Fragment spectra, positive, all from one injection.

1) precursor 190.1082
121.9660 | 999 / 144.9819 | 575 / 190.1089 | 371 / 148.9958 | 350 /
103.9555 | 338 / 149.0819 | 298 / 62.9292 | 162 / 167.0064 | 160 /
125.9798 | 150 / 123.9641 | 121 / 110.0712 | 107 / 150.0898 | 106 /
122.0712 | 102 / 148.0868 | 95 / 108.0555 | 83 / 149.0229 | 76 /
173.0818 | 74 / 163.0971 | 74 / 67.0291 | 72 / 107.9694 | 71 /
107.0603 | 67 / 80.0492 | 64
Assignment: Composition C9H12N5+; not identified further. Another ion of the same compound would help confirm this. Much of the strong signal is not assigned to this ion. RT 4.5 min.

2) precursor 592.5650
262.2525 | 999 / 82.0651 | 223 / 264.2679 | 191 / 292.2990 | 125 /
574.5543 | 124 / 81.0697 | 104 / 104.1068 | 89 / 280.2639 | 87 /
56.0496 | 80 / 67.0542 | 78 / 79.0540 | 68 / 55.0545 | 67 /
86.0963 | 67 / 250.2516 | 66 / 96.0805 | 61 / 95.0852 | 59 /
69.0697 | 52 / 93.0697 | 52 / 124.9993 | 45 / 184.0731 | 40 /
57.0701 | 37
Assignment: A weak lead: Cer 38:2;O2, C38H73NO3, [M+H]+. RT 4.4 min.
Peak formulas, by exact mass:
574.5543: C38H72NO2+ (loss of H2O)
292.2990: C20H38N+
280.2639: C18H34NO+
264.2679: C18H34N+
262.2525: C18H32N+
250.2516: C17H32N+
104.1068: C5H14NO+
96.0805: C6H10N+
95.0852: C7H11+
93.0697: C7H9+
86.0963: C5H12N+
82.0651: C5H8N+
81.0697: C6H9+
79.0540: C6H7+
69.0697: C5H9+
67.0542: C5H7+
56.0496: C3H6N+
55.0545: C4H7+

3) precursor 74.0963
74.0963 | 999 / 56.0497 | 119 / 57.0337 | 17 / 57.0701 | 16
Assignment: Tentative composition C4H12N+. RT 4.5 min.

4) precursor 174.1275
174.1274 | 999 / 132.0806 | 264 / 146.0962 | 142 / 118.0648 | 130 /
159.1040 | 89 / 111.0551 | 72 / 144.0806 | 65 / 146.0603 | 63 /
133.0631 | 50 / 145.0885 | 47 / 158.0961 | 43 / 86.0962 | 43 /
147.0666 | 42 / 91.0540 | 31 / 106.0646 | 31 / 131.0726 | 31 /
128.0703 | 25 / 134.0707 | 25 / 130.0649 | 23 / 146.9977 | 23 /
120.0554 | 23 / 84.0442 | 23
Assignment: [M+H]+ of C12H15N; best candidate, uncertain: 2,2,4-Trimethyl-1,2-dihydroquinoline, CC1=CC(C)(C)Nc2ccccc21. Likely class: Quinolines and derivatives. RT 4.4 min.
Peak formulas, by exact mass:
174.1274: precursor
159.1040: C11H13N+•
158.0961: C11H12N+ (loss of CH4)
146.0962: C10H12N+ (loss of C2H4)
145.0885: C10H11N+•
144.0806: C10H10N+ (loss of C2H6)
132.0806: C9H10N+ (loss of C3H6)
131.0726: C9H9N+•
130.0649: C9H8N+ (loss of C3H8)
118.0648: C8H8N+ (loss of C4H8)
106.0646: C7H8N+ (loss of C5H8)
91.0540: C7H7+ (loss of C5H9N)
86.0962: C5H12N+ (loss of C7H4)
Possible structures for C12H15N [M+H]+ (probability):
2,2,4-Trimethyl-1,2-dihydroquinoline, CC1=CC(C)(C)Nc2ccccc21 (0.58)
2,3-dimethyl-2,3-dihydro-1H-1-benzazepine, CC1C=Cc2ccccc2NC1C (0.03)
other (0.39)

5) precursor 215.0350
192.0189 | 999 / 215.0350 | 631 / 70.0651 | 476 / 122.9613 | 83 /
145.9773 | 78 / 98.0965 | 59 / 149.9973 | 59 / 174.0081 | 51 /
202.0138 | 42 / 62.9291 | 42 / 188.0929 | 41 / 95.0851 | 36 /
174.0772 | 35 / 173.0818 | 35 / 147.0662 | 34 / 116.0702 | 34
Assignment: Probably not a sample metabolite as such: iron adduct ion, FeC6H13N3O2+. RT 4.6 min.

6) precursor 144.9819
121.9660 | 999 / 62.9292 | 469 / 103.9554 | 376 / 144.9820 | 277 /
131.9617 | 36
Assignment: Likely inorganic or metal-containing ion. RT 4.3 min.

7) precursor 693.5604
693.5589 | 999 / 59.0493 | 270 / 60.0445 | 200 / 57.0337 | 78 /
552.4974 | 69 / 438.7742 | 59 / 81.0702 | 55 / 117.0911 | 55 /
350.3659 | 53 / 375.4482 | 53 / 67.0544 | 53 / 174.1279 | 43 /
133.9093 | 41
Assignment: Tentative composition C40H78NaO7+. A better scan would help confirm this. RT 4.3 min.

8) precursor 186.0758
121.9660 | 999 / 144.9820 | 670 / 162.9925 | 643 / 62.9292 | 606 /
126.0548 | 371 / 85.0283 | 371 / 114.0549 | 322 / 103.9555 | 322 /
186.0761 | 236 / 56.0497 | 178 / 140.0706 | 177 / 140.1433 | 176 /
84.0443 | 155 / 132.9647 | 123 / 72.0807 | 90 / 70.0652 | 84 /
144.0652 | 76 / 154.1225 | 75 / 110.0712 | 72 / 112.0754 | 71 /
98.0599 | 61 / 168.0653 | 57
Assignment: Tentative composition C8H12NO4+. Much of the strong signal is not assigned to this ion. RT 4.3 min.

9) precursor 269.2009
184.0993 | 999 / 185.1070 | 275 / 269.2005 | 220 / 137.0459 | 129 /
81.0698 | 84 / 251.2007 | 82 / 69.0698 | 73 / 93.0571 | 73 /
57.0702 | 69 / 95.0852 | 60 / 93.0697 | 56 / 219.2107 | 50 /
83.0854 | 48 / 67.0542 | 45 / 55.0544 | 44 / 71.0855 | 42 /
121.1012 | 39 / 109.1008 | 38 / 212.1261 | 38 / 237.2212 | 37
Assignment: [M+H]+ of C18H24N2, probably 6PPD, CC(C)CC(C)Nc1ccc(Nc2ccccc2)cc1. Likely class: Organonitrogen compounds. RT 4.3 min.
Peak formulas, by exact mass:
269.2005: precursor
185.1070: C12H13N2+ (loss of C6H12)
184.0993: C12H12N2+•
95.0852: C7H11+
93.0697: C7H9+
83.0854: C6H11+
81.0698: C6H9+
71.0855: C5H11+
69.0698: C5H9+
67.0542: C5H7+
57.0702: C4H9+ (*CC(C)C)
55.0544: C4H7+
Possible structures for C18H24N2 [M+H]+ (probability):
6PPD, CC(C)CC(C)Nc1ccc(Nc2ccccc2)cc1 (0.82)
other (0.18)

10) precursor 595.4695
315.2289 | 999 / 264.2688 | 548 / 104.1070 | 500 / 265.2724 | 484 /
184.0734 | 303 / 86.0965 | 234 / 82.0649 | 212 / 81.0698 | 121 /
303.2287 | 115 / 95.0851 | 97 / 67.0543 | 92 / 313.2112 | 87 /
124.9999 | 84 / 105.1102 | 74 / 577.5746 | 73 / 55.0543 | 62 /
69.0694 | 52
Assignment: Small ions: 104.1070 C5H14NO+, 95.0851 C7H11+, 86.0965 C5H12N+, 82.0649 C5H8N+, 81.0698 C6H9+, 69.0694 C5H9+, 67.0543 C5H7+, 55.0543 C4H7+. No formula scored well. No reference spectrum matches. RT 4.5 min.

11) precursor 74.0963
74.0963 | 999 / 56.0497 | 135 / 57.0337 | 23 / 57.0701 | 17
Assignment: Tentative composition C4H12N+. RT 4.3 min.

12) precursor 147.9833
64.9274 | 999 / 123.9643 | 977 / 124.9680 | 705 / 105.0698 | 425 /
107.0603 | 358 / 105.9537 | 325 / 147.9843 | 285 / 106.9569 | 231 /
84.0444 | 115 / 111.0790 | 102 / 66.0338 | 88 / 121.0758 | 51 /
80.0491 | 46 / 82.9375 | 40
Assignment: Likely inorganic or metal-containing ion. RT 4.5 min.

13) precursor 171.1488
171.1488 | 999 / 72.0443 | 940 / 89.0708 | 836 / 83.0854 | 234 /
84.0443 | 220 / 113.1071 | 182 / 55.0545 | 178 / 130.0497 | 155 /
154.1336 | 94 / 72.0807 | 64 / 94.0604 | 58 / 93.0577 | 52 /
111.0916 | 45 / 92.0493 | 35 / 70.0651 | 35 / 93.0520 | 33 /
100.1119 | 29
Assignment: Ion C9H19N2O+, likely [M+H]+ of C9H18N2O; structure open. RT 4.3 min.
Peak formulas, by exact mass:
171.1488: precursor
113.1071: C6H13N2+ (loss of C3H6O)
111.0916: C6H11N2+ (loss of C3H8O)
89.0708: C3H9N2O+ (loss of C6H10)
84.0443: C4H6NO+ (loss of C5H13N)
83.0854: C6H11+ (loss of C3H8N2O)
72.0807: C4H10N+ (loss of C5H9NO)
72.0443: C3H6NO+ (loss of C6H13N)
55.0545: C4H7+
Possible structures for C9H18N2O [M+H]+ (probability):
3-Cyclohexyl-1,1-dimethylurea, CN(C)C(=O)NC1CCCCC1 (0.27)
other (0.73)

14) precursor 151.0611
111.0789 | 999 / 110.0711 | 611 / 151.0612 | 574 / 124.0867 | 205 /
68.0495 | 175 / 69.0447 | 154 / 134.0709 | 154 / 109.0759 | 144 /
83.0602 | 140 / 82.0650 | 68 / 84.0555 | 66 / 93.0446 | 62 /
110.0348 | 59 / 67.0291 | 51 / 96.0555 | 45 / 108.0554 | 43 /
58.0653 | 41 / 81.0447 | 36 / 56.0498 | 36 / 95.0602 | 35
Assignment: Tentative composition C6H7N4O+. Much of the strong signal is not assigned to this ion. RT 4.4 min.

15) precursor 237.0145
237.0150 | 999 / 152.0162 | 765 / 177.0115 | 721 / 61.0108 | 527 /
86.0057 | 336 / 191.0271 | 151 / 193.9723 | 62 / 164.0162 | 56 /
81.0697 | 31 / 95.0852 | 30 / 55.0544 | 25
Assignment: [M+H]+ of C10H8N2OS2; best candidate, uncertain: 2-(4,5-dihydro-1,3-thiazol-2-yl)-1,3-benzothiazol-6-ol, Oc1ccc2nc(C3=NCCS3)sc2c1. Likely class: Benzothiazoles. RT 4.2 min.
Peak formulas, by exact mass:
237.0150: precursor
191.0271: C9H7N2OS+ (loss of CH2S)
177.0115: C8H5N2OS+ (loss of C2H4S)
164.0162: C8H6NOS+ (loss of C2H3NS)
152.0162: C7H6NOS+ (loss of C3H3NS)
86.0057: C3H4NS+
61.0108: C2H5S+
Possible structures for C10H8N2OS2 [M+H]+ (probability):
2-(4,5-dihydro-1,3-thiazol-2-yl)-1,3-benzothiazol-6-ol, Oc1ccc2nc(C3=NCCS3)sc2c1 (0.52)
2-(4,5-dihydro-1,3-thiazol-2-yl)-1,2-benzothiazol-3-one, O=c1c2ccccc2sn1C1=NCCS1 (0.04)
2-(4,5-dihydro-1,3-thiazol-2-yl)-1,3-benzothiazol-4-ol, Oc1cccc2sc(C3=NCCS3)nc12 (0.04)
other (0.40)

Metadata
Source: Mus musculus
MS platform: Q Exactive
Material: stomach tissue
Method: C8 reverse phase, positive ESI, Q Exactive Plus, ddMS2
Data set: Mice GIMap Stomach Positive
MassIVE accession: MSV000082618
